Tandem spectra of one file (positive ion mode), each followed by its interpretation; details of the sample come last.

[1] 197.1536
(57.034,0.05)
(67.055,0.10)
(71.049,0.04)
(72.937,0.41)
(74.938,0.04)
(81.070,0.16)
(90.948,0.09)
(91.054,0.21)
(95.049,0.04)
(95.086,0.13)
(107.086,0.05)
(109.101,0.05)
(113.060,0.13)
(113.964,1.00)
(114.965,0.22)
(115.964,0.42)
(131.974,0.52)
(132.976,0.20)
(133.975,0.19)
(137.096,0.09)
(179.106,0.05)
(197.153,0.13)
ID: Reads as inorganic or metal-containing ion. (p = 0.80). Elutes at 2.1 min.

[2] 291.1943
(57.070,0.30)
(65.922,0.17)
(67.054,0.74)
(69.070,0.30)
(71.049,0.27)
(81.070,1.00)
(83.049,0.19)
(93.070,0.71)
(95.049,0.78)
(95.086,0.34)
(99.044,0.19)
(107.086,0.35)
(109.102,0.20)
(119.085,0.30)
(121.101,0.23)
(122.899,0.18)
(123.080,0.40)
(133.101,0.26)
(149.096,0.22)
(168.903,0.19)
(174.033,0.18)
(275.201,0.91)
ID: Main product ions: 95.049 C6H7O+, 81.070 C6H9+. Ion formula probably C18H27O3+. (p = 0.83). Elutes at 2.2 min.

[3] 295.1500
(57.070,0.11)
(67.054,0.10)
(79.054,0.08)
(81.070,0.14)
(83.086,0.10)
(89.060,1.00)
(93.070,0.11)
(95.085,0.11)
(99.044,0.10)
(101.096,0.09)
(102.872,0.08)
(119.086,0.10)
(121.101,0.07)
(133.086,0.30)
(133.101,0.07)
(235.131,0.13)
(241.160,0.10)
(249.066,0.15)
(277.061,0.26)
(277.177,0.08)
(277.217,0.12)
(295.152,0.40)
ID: Candidate ion formulas, none certain: C11H23N2O7+ (score 0.16, explains 67%). Elutes at 2.1 min.

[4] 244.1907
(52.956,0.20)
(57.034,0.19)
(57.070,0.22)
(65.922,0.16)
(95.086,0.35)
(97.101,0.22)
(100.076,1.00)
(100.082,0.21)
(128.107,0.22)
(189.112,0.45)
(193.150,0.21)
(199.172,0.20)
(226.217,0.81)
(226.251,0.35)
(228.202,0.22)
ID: Main product ions: 128.107 C7H14NO+, 100.076 C5H10NO+, 95.086 C7H11+, 57.070 C4H9+. Ion formula probably C13H26NO3+. Elutes at 2.2 min.

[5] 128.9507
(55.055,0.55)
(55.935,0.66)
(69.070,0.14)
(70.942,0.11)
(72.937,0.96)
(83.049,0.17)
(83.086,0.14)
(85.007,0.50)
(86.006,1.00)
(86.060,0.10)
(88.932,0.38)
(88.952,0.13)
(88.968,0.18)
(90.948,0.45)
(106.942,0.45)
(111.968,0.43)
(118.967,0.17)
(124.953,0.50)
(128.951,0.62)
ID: Reads as inorganic or metal-containing ion. (p = 0.80). Elutes at 2.2 min.

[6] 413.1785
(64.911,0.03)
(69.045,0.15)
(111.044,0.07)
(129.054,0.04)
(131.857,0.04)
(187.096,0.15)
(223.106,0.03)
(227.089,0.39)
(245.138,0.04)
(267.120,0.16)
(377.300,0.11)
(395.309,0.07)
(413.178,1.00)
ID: Mass differences fit C6H10O4 to 267.120. Elutes at 2.2 min.

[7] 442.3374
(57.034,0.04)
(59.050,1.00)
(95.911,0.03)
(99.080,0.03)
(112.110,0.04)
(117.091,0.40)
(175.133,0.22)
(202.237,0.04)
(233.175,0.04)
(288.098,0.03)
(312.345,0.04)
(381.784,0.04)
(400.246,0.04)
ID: Peaks explained: 233.175 C12H25O4+, 175.133 C9H19O3+, 117.091 C6H13O2+, 59.050 C3H7O+, 57.034 C3H5O+. Likely PPG (7), CC(O)COC(C)COC(C)COC(C)COC(C)COC(C)COC(C)CO (C21H44O8, [M+NH4]+). Likely class: Organooxygen compounds. (p = 0.84). Elutes at 2.2 min.
Chance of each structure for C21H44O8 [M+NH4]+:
  0.84 PPG (7), CC(O)COC(C)COC(C)COC(C)COC(C)COC(C)COC(C)CO
  0.03 CC(O)COCC(C)OCC(C)OCC(C)OCC(C)OCC(C)OCC(C)O
  0.13 none of these

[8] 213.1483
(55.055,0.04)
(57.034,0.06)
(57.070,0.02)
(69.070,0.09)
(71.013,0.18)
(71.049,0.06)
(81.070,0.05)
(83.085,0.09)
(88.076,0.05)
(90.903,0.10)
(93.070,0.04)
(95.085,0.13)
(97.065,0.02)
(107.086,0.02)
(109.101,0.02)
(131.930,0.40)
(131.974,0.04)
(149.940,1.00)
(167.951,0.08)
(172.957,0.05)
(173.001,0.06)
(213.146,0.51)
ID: Reads as inorganic or metal-containing ion. (p = 0.80). Elutes at 2.2 min.

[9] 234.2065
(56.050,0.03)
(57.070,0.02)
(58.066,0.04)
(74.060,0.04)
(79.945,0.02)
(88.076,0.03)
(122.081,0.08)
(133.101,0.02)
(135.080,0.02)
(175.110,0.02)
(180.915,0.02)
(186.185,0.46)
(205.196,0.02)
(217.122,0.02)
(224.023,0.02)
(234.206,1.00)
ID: Main product ions: 186.185 C11H24NO+, 122.081 C4H12NO3+, 58.066 C3H8N+. [M+H]+ of C12H27NO3; a weak lead is N,N-bis(2-hydroxyethyl)octan-1-amine oxide, CCCCCCCC[N+]([O-])(CCO)CCO or something close to it. Likely class: Organonitrogen compounds. (p = 0.51). Elutes at 2.0 min.
Chance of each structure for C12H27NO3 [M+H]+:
  0.32 N,N-bis(2-hydroxyethyl)octan-1-amine oxide, CCCCCCCC[N+]([O-])(CCO)CCO
  0.03 CCCCC(CC)C[N+]([O-])(CCO)CCO (in silico)
  0.65 none of these

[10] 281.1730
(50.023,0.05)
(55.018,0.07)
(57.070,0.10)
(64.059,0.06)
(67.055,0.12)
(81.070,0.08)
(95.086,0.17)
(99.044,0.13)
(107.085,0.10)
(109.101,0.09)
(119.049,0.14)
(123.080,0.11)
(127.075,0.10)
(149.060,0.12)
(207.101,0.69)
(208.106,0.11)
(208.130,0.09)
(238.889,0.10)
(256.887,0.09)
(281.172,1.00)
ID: Candidate ion formulas, none certain: C10H26N4O3P+ (score 0.21, explains 77%). Elutes at 2.1 min.

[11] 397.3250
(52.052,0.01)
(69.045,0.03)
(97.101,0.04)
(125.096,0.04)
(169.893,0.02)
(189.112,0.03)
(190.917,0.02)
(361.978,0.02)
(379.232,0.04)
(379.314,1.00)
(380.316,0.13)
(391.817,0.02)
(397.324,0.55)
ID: Candidate ion formulas, none certain: C23H45N2OS+ (score 0.24, explains 53%). Mass differences fit H2O to 379.314. Elutes at 2.2 min.

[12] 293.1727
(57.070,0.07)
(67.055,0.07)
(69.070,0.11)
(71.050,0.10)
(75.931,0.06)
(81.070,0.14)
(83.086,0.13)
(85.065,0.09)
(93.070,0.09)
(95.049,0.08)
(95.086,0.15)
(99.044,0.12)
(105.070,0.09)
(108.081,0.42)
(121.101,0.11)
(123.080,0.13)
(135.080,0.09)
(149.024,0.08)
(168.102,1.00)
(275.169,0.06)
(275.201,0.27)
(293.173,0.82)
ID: Ion formula probably C15H26NaO4+. Elutes at 2.1 min.

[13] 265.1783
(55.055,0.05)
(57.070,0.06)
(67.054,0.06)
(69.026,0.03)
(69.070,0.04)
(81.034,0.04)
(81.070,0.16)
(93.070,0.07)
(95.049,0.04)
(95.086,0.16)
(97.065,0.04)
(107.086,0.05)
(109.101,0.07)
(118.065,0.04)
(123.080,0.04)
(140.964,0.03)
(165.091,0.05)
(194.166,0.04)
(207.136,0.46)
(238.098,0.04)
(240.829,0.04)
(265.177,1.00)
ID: Ion formula probably C14H26NaO3+. A better scan would help confirm this. (p = 0.83). Elutes at 2.2 min.

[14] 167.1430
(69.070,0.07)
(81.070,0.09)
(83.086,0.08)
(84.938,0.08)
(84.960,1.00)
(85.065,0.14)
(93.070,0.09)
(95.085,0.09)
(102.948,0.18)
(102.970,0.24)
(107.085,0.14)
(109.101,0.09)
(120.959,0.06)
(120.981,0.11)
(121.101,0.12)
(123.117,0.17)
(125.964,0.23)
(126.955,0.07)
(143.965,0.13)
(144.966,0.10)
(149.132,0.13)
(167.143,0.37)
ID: Reads as inorganic or metal-containing ion. (p = 0.80). Elutes at 2.2 min.

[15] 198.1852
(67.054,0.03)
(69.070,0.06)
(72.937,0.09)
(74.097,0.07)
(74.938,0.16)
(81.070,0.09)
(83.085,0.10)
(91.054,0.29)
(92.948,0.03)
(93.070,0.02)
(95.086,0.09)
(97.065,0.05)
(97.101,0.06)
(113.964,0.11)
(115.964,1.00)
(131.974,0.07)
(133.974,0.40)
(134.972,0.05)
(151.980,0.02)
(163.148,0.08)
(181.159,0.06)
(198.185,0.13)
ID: Ion formula probably C12H24NO+. A better scan would help confirm this. Some main peaks are unassigned, so the spectrum may be mixed. Elutes at 2.2 min.

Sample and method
Instrument: Q Exactive
Method: C18 positive mode Q Exactive
Run type: blank
Data set: ONR Primary - Human-Plasma
